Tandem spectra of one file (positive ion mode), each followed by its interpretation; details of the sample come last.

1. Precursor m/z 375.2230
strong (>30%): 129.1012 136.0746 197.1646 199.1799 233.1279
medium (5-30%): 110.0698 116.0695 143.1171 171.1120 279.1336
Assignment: Ion formula probably C16H31N4O6+. Another ion of the same compound would help confirm this. Eluted at 3.7 min.
Peaks: m/z 110.0698 C5H8N3+; m/z 116.0695 C5H10NO2+; m/z 129.1012 C6H13N2O+; m/z 136.0746 C8H10NO+; m/z 143.1171 C7H15N2O+; m/z 171.1120 C8H15N2O2+; m/z 197.1646 C11H21N2O+ loss of C5H10N2O5; m/z 199.1799 C11H23N2O+ loss of C5H8N2O5; m/z 233.1279 C13H17N2O2+ loss of C3H14N2O4; m/z 279.1336 C14H19N2O4+ loss of C2H12N2O2

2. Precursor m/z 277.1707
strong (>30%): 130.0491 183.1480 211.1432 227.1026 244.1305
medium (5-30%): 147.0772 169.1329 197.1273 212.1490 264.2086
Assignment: Not annotated. Eluted at 4.1 min.

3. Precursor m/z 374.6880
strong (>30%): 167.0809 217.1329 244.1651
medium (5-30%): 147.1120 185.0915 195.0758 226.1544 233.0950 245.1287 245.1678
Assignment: By mass alone: 167.0809 C8H11N2O2+, 147.1120 C6H15N2O2+. Eluted at 4.1 min.

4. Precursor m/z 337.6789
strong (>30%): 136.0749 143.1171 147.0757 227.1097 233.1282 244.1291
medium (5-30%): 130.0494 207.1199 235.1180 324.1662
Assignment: By mass alone: 136.0749 C8H10NO+, 130.0494 C5H8NO3+. Often a marker: 136.0749 (tyrosine immonium); isomers are possible. Eluted at 4.0 min.

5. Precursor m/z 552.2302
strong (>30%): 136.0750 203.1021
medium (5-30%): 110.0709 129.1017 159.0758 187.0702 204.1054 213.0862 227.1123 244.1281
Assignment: Tentatively CC(NC(=O)C(N)CC(=O)O)C(=O)NC(Cc1ccc(O)cc1)C(=O)N1CCCC1C(=O)NC(CO)C(=O)O or a related isomer (C24H33N5O10, [M+H]+). Class: Polypeptides. Eluted at 3.7 min.
Possible structures for C24H33N5O10 [M+H]+ (probability): CC(NC(=O)C(N)CC(=O)O)C(=O)NC(Cc1ccc(O)cc1)C(=O)N1CCCC1C(=O)NC(CO)C(=O)O: 0.07; NCC(=O)NC(CCC(=O)O)C(=O)NC(Cc1ccc(O)cc1)C(=O)N1CCCC1C(=O)NC(CO)C(=O)O (in silico): 0.03; none of these: 0.90
Peaks: m/z 110.0709 C5H8N3+; m/z 129.1017 C6H13N2O+; m/z 136.0750 C8H10NO+; m/z 159.0758 C6H11N2O3+; m/z 187.0702 C7H11N2O4+; m/z 203.1021 C8H15N2O4+; m/z 213.0862 C9H13N2O4+; m/z 244.1281 C10H18N3O4+

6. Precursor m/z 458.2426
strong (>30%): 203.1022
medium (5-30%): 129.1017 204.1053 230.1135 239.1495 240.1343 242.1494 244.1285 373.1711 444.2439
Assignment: By mass alone: 129.1017 C6H13N2O+. Eluted at 3.5 min.

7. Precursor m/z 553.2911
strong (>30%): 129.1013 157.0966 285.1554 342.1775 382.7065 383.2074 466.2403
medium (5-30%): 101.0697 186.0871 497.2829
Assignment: By mass alone: 157.0966 C7H13N2O2+. Eluted at 3.6 min.

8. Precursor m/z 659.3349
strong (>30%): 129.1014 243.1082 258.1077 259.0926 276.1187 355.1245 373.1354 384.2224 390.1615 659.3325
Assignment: Ion C27H47N8O11+, likely [M+H]+ of C27H46N8O11; structure open. Eluted at 3.7 min.
Possible structures for C27H46N8O11 [M+H]+ (probability): CCC(C)C(N)C(=O)NCC(=O)NC(C(=O)NC(CC(N)=O)C(=O)NC(CCC(N)=O)C(=O)NC(CCC(=O)O)C(=O)O)C(C)C (in silico): 0.16; none of these: 0.84
Peaks: m/z 129.1014 C6H13N2O+; m/z 259.0926 C11H11N6O2+; m/z 373.1354 C16H23NO9+•; m/z 659.3325 C27H47N8O11+ precursor

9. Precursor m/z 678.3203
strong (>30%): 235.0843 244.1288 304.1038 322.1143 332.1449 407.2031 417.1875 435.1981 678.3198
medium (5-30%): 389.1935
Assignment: No confident match or formula. Eluted at 3.7 min.

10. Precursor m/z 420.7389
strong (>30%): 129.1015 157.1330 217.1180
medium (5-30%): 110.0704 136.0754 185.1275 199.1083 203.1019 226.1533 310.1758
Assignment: By mass alone: 157.1330 C8H17N2O+, 136.0754 C8H10NO+, 129.1015 C6H13N2O+, 110.0704 C5H8N3+. Often a marker: 136.0754 (tyrosine immonium), 110.0704 (histidine immonium); isomers are possible. Eluted at 3.6 min.

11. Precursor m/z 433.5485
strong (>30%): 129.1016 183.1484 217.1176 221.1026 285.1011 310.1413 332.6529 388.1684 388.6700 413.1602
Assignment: By mass alone: 129.1016 C6H13N2O+. Eluted at 3.6 min.

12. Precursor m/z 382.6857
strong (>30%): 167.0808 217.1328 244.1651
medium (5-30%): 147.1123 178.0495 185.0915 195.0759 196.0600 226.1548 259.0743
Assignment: By mass alone: 167.0808 C8H11N2O2+, 147.1123 C6H15N2O2+. Eluted at 3.7 min.

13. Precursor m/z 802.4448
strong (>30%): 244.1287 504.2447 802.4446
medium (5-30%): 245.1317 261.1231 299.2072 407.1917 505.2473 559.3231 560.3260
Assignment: Tentatively CC(NC(=O)C(N)CCCCN)C(=O)NC(C(=O)N1CCCC1C(=O)NC(Cc1ccc(O)cc1)C(=O)N1CCCC1C(=O)NC(CCC(N)=O)C(=O)O)C(C)C or a related isomer (C38H59N9O10, [M+H]+). Class: Carboxylic acids and derivatives. Eluted at 3.7 min.
Possible structures for C38H59N9O10 [M+H]+ (probability): CC(NC(=O)C(N)CCCCN)C(=O)NC(C(=O)N1CCCC1C(=O)NC(Cc1ccc(O)cc1)C(=O)N1CCCC1C(=O)NC(CCC(N)=O)C(=O)O)C(C)C: 0.52; CC(N)C(=O)NC(CCCCN)C(=O)NC(C(=O)N1CCCC1C(=O)NC(Cc1ccc(O)cc1)C(=O)N1CCCC1C(=O)NC(CCC(N)=O)C(=O)O)C(C)C (in silico): 0.04; none of these: 0.44
Peaks: m/z 261.1231 C14H17N2O3+; m/z 299.2072 C14H27N4O3+; m/z 802.4446 C38H60N9O10+ precursor

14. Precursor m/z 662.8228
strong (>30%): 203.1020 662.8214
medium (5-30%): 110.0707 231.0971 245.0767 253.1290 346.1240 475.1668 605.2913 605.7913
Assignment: By mass alone: 110.0707 C5H8N3+. Often a marker: 110.0707 (histidine immonium); isomers are possible. Eluted at 3.9 min.

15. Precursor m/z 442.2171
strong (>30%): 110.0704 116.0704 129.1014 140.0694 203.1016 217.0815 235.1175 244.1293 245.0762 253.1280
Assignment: By mass alone: 116.0704 C5H10NO2+, 110.0704 C5H8N3+. Often a marker: 110.0704 (histidine immonium); isomers are possible. Formula candidates: C20H32N3O8+ (score 0.37, explains 100%). Eluted at 3.8 min.

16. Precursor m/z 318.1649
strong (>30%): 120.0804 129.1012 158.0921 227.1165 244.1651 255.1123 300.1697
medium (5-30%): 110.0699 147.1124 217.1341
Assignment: By mass alone: 147.1124 C6H15N2O2+, 120.0804 C8H10N+. Often a marker: 120.0804 (phenylalanine immonium); isomers are possible. Eluted at 3.7 min.

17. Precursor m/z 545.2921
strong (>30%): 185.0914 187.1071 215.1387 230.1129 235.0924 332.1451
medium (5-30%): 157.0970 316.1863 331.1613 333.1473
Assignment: Ion C23H41N6O9+, likely [M+H]+ of C23H40N6O9; structure open. Eluted at 3.5 min.
Possible structures for C23H40N6O9 [M+H]+ (probability): CC(C)C(NC(=O)C1CCCN1C(=O)C(NC(=O)C(CCC(N)=O)NC(=O)C(N)C(C)O)C(C)O)C(=O)O (in silico): 0.15; none of these: 0.85
Peaks: m/z 157.0970 C7H13N2O2+; m/z 185.0914 C8H13N2O3+; m/z 187.1071 C8H15N2O3+; m/z 215.1387 C10H19N2O3+; m/z 230.1129 C9H16N3O4+; m/z 331.1613 C15H25NO7+•

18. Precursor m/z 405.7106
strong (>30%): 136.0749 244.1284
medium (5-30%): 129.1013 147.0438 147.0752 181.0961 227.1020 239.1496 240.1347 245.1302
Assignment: By mass alone: 147.0752 C5H11N2O3+, 136.0749 C8H10NO+. Often a marker: 136.0749 (tyrosine immonium); isomers are possible. Eluted at 3.8 min.

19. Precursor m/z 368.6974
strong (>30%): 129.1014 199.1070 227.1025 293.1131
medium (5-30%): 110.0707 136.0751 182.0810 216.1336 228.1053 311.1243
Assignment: By mass alone: 136.0751 C8H10NO+, 110.0707 C5H8N3+. Often a marker: 136.0751 (tyrosine immonium); isomers are possible. Eluted at 3.7 min.

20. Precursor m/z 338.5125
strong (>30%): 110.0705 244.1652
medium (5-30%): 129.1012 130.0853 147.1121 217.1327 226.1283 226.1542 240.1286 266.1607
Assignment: By mass alone: 110.0705 C5H8N3+. Often a marker: 110.0705 (histidine immonium); isomers are possible. Eluted at 3.6 min.

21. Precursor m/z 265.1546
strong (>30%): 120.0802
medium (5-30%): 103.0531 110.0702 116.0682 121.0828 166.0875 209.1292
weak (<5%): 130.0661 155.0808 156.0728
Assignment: Ion C14H21N2O3+, likely [M+H]+ of C14H20N2O3; structure open. Class: Carboxylic acids and derivatives. This scan alone may not settle the call. Eluted at 4.0 min.
Possible structures for C14H20N2O3 [M+H]+ (probability): 2-(5-aminopentanoylamino)-3-phenylpropanoic acid, NCCCCC(=O)NC(Cc1ccccc1)C(=O)O: 0.17; 2-(butan-2-ylcarbamoylamino)-3-phenylpropanoic acid, CCC(C)NC(=O)NC(Cc1ccccc1)C(=O)O: 0.04; none of these: 0.79
Peaks: m/z 103.0531 C8H7+ loss of C6H14N2O3; m/z 120.0802 C8H10N+ loss of C6H11NO3; m/z 155.0808 C7H11N2O2+ loss of C7H10O

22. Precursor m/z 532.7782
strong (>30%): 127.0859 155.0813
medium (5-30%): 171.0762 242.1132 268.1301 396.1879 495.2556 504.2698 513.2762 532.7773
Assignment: By mass alone: 155.0813 C7H11N2O2+, 127.0859 C6H11N2O+. Eluted at 3.6 min.

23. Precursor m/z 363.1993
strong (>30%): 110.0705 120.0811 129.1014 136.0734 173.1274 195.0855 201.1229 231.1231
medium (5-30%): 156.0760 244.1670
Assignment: By mass alone: 156.0760 C6H10N3O2+, 110.0705 C5H8N3+. Often a marker: 110.0705 (histidine immonium); isomers are possible. Eluted at 3.5 min.

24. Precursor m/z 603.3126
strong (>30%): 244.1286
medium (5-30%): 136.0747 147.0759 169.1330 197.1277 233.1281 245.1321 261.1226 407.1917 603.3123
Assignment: Likely CC(C)C(N)C(=O)N1CCCC1C(=O)NC(Cc1ccc(O)cc1)C(=O)N1CCCC1C(=O)NC(CCC(N)=O)C(=O)O or a close isomer (C29H42N6O8, [M+H]+). Class: Polypeptides. Eluted at 3.9 min.
Possible structures for C29H42N6O8 [M+H]+ (probability): CC(C)C(N)C(=O)N1CCCC1C(=O)NC(Cc1ccc(O)cc1)C(=O)N1CCCC1C(=O)NC(CCC(N)=O)C(=O)O: 0.78; none of these: 0.22
Peaks: m/z 136.0747 C8H10NO+; m/z 147.0759 C5H11N2O3+; m/z 169.1330 C9H17N2O+; m/z 197.1277 C10H17N2O2+; m/z 233.1281 C13H17N2O2+; m/z 244.1286 C10H18N3O4+; m/z 261.1226 C14H17N2O3+; m/z 407.1917 C19H27N4O6+ loss of C10H16N2O2; m/z 603.3123 C29H43N6O8+ precursor

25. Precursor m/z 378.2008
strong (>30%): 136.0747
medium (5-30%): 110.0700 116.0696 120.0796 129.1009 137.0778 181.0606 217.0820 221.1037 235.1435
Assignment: Likely Tyr-Val-Pro, CC(C)C(NC(=O)C(N)Cc1ccc(O)cc1)C(=O)N1CCCC1C(=O)O or a close isomer (C19H27N3O5, [M+H]+). Class: Carboxylic acids and derivatives. Eluted at 3.8 min.
Possible structures for C19H27N3O5 [M+H]+ (probability): Tyr-Val-Pro, CC(C)C(NC(=O)C(N)Cc1ccc(O)cc1)C(=O)N1CCCC1C(=O)O: 0.76; none of these: 0.24
Peaks: m/z 110.0700 C5H8N3+; m/z 116.0696 C5H10NO2+; m/z 120.0796 C8H10N+; m/z 129.1009 C6H13N2O+; m/z 136.0747 C8H10NO+; m/z 181.0606 C8H9N2O3+ loss of C11H19NO2; m/z 235.1435 C13H19N2O2+ loss of C6H9NO3

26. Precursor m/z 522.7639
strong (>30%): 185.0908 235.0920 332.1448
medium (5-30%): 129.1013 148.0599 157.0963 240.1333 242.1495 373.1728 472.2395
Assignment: By mass alone: 157.0963 C7H13N2O2+, 148.0599 C5H10NO4+. Eluted at 3.6 min.

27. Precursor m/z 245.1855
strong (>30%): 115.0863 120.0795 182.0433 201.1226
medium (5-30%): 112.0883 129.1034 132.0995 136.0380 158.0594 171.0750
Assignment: Ion formula probably C12H25N2O3+. This spectrum alone may not be enough to confirm it. Some main peaks are unassigned, so the spectrum may be mixed. Eluted at 3.9 min.

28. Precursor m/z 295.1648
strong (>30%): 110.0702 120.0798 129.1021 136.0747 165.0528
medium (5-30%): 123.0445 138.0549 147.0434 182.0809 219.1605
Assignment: Ion C15H23N2O4+, likely [M+H]+ of C15H22N2O4; structure open. Class: Carboxylic acids and derivatives. Eluted at 3.8 min.
Possible structures for C15H22N2O4 [M+H]+ (probability): 2-(5-aminohexanoylamino)-3-(4-hydroxyphenyl)propanoic acid, CC(N)CCCC(=O)NC(Cc1ccc(O)cc1)C(=O)O: 0.14; H-Leu-Tyr-OH, CC(C)CC(N)C(=O)NC(Cc1ccc(O)cc1)C(=O)O: 0.04; CC(C)C(CN)C(=O)NC(Cc1ccc(O)cc1)C(=O)O: 0.03; none of these: 0.79
Peaks: m/z 120.0798 C8H10N+ loss of C7H13NO4; m/z 123.0445 C7H7O2+ loss of C8H16N2O2; m/z 129.1021 C6H13N2O+ loss of C9H10O3; m/z 136.0747 C8H10NO+ loss of C7H13NO3; m/z 138.0549 C7H8NO2+ loss of C8H15NO2; m/z 147.0434 C9H7O2+ loss of C6H16N2O2; m/z 182.0809 C9H12NO3+ loss of C6H11NO; m/z 219.1605 C14H21NO+•

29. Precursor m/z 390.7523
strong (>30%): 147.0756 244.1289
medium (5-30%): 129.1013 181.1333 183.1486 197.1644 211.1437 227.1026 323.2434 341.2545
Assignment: By mass alone: 147.0756 C5H11N2O3+. Eluted at 4.0 min.

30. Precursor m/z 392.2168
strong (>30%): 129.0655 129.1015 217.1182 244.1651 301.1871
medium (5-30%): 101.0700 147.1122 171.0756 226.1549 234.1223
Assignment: By mass alone: 171.0756 C7H11N2O3+, 147.1122 C6H15N2O2+, 129.1015 C6H13N2O+, 129.0655 C5H9N2O2+, 101.0700 C4H9N2O+. Formula candidates: C20H30N3O5+ (score 0.35, explains 92%). Eluted at 3.6 min.

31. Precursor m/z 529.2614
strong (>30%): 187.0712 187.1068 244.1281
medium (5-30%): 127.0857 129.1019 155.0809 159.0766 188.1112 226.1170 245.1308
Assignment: Ion formula probably C22H37N6O9+. Eluted at 3.5 min.
Possible structures for C22H36N6O9 [M+H]+ (probability): CC(NC(=O)C1CCCN1C(=O)CNC(=O)C(NC(=O)C(CCC(=O)O)NC(=O)CN)C(C)C)C(=O)O (in silico): 0.12; none of these: 0.88
Peaks: m/z 127.0857 C6H11N2O+; m/z 129.1019 C6H13N2O+; m/z 155.0809 C7H11N2O2+; m/z 159.0766 C6H11N2O3+; m/z 187.1068 C8H15N2O3+; m/z 226.1170 C10H16N3O3+; m/z 244.1281 C10H18N3O4+

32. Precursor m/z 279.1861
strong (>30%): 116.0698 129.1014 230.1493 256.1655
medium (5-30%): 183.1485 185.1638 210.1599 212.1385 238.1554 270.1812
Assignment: By mass alone: 116.0698 C5H10NO2+. Eluted at 3.8 min.

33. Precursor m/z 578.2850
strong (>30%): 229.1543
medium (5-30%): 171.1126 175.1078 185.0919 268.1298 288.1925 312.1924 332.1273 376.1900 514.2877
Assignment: Ion C24H44N5O9S+, likely [M+H]+ of C24H43N5O9S; structure open. Eluted at 3.9 min.
Peaks: m/z 171.1126 C8H15N2O2+; m/z 175.1078 C7H15N2O3+; m/z 185.0919 C8H13N2O3+; m/z 229.1543 C11H21N2O3+; m/z 312.1924 C12H30N3O4S+

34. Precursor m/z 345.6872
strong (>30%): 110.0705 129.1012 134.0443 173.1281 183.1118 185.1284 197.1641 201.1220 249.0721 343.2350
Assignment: By mass alone: 110.0705 C5H8N3+. Often a marker: 110.0705 (histidine immonium); isomers are possible. Eluted at 3.5 min.

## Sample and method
MS platform: maXis
Study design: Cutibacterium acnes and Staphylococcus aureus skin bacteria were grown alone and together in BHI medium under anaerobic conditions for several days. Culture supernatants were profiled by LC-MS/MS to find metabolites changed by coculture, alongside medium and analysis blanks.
Sample metadata: medium: BHI broth, anaerobic; extract: methanol-water (4:1); time: day 7; run type: medium control
Study: C.acnes and S.aureus BHI coculture
